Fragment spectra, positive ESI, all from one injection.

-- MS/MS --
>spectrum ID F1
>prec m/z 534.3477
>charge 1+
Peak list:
  81.0701,326 <C6H9+>
  95.0856,364 <C7H11+>
  107.0857,232 <C8H11+>
  109.1015,319 <C8H13+>
  121.1015,247 <C9H13+>
  135.1174,286 <C10H15+>
  147.1171,211 <C11H15+>
  161.1326,235 <C12H17+>
  215.1796,199 <C16H23+>
  365.3208,500
  383.3313,999
  384.3349,302
  400.3303,193
  401.3418,736
  402.3453,259
  465.2529,742
  466.2553,250
  534.3500,409 <C27H52NO7S+ (precursor)>
Result: Best ion formula, uncertain: C27H52NO7S+. This scan alone may not settle the call. Elutes at 4.3 min.

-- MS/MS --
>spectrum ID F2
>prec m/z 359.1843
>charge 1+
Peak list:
  81.0701,262 <C6H9+>
  93.0701,122 <C7H9+>
  95.0857,188 <C7H11+>
  107.0858,128 <C8H11+>
  109.1015,136 <C8H13+>
  119.0860,120 <C9H11+>
  135.1174,174 <C10H15+>
  147.1172,102 <C11H15+>
  161.1326,153 <C12H17+>
  162.1359,133
  211.1123,254
  222.1571,101
  267.1747,618 <C19H23O+ loss of H5NaO4>
  297.1673,108
  301.2165,138
  315.1781,103
  341.1734,105 <C19H26NaO4+ loss of H2O>
  359.1834,999 <C19H28NaO5+ (precursor)>
Result: C19H28NaO5+; most likely C19H28O5 as [M+Na]+. No structure assigned. Elutes at 4.3 min.

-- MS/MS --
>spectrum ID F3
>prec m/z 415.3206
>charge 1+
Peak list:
  81.0701,229 <C6H9+>
  95.0857,246 <C7H11+>
  97.1013,140 <C7H13+>
  107.0858,268 <C8H11+>
  109.1015,184 <C8H13+>
  119.0859,153 <C9H11+>
  121.1015,161 <C9H13+>
  133.1017,185 <C10H13+>
  135.1173,154 <C10H15+>
  145.1016,227 <C11H13+>
  147.1173,213 <C11H15+>
  159.1170,217 <C12H15+>
  161.1326,156 <C12H17+>
  213.1643,175 <C16H21+>
  215.1796,150 <C16H23+>
  397.3105,999 <C27H41O2+ loss of H2O>
  398.3138,309
  415.3214,225 <C27H43O3+ (precursor)>
Result: C27H43O3+; most likely C27H46O5 as [M+H-2H2O]+. No structure assigned. Likely class: Steroids and steroid derivatives. Elutes at 4.3 min.
Chance of each structure for C27H46O5 [M+H-2H2O]+: trihydroxycholestanoic acid, CC(CCCC(C)C1CCC2C3C(O)CC4CC(O)CCC4(C)C3CC(O)C12C)C(=O)O: 0.14; other: 0.86

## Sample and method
Sample origin: Mus musculus
Instrument: Q-Exactive
Material: feces
Genotype: Apoe knockout
Dataset: ApoEKO IHC mousegut
